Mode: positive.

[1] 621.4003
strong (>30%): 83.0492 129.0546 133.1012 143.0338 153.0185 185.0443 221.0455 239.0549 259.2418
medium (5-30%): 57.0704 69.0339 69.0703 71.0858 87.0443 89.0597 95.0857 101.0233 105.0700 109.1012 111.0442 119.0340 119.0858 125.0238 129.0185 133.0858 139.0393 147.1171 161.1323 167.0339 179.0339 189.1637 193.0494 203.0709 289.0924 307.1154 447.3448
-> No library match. Formula candidates: C35H57O9+ (score 0.77, explains 100%). The first would be C35H56O9 as [M+H]+. Under C35H57O9+: main product ions: 289.0924 C12H17O8+, 259.2418 C19H31+, 239.0549 C11H11O6+, 221.0455 C11H9O5+, 203.0709 C12H11O3+, 193.0494 C10H9O4+, 189.1637 C14H21+, 185.0443 C8H9O5+, 179.0339 C9H7O4+, 167.0339 C8H7O4+, 161.1323 C12H17+, 153.0185 C7H5O4+, 147.1171 C11H15+, 143.0338 C6H7O4+, 139.0393 C7H7O3+, 133.1012 C10H13+, 129.0546 C6H9O3+, 129.0185 C5H5O4+, 125.0238 C6H5O3+, 119.0858 C9H11+, 119.0340 C4H7O4+, 111.0442 C6H7O2+, 109.1012 C8H13+, 105.0700 C8H9+, 101.0233 C4H5O3+, 95.0857 C7H11+, 87.0443 C4H7O2+, 83.0492 C5H7O+, 71.0858 C5H11+, 69.0703 C5H9+, 69.0339 C4H5O+, 57.0704 C4H9+. Retention 716 s.

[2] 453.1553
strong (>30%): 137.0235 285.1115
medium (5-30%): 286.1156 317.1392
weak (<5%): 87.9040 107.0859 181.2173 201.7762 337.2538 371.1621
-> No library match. Formula candidates: C26H21N4O4+ (score 0.11, explains 73%). Retention 716 s.

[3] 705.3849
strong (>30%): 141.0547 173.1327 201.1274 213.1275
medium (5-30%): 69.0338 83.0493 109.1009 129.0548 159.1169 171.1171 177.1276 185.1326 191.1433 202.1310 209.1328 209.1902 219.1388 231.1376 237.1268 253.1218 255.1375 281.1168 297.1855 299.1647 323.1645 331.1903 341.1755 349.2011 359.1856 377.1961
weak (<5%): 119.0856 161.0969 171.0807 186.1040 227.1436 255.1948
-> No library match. Formula candidates: C38H57O12+ (score 0.73, explains 97%). The first would be C38H56O12 as [M+H]+. Under C38H57O12+: fragments: 377.1961 C21H29O6+, 359.1856 C21H27O5+, 349.2011 C20H29O5+, 341.1755 C21H25O4+, 331.1903 C20H27O4+, 323.1645 C21H23O3+, 299.1647 C19H23O3+, 297.1855 C20H25O2+, 281.1168 C18H17O3+, 255.1948 C15H27O3+, 255.1375 C17H19O2+, 253.1218 C17H17O2+, 237.1268 C17H17O+, 231.1376 C15H19O2+, 219.1388 C14H19O2+, 213.1275 C15H17O+, 209.1902 C14H25O+, 209.1328 C16H17+, 201.1274 C14H17O+, 191.1433 C13H19O+, 185.1326 C14H17+, 177.1276 C12H17O+, 173.1327 C13H17+, 171.1171 C13H15+, 159.1169 C12H15+, 141.0547 C7H9O3+, 129.0548 C6H9O3+, 109.1009 C8H13+, 83.0493 C5H7O+, 69.0338 C4H5O+. Retention 714 s.

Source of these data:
Mass spectrometer: Q-Exactive plus
Material: NIH standard mixture
Dose: concentration level 1
Method: MS1 resolution 17K, TOP8
Run type: standard
Project: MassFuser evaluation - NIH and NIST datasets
